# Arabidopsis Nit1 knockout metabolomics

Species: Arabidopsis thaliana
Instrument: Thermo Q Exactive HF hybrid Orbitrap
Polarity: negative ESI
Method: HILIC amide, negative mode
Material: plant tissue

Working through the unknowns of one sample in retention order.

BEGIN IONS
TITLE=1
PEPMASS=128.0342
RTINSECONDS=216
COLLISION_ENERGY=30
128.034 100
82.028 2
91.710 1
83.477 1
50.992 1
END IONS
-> Neutral losses: CH2O2 to 82.028. Composition C5H6NO3-; not identified further. This scan alone may not settle the call.

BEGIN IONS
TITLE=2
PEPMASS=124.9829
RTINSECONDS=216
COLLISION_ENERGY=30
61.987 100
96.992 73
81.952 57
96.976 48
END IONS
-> Likely inorganic or metal-containing ion. Estimated probability 0.80.

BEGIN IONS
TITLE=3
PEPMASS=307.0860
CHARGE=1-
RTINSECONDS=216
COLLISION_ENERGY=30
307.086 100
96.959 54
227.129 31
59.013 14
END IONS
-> Neutral losses: SO3 to 227.129. Fragments with one fitting formula: 59.013 C2H3O2-. No confident formula. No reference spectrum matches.
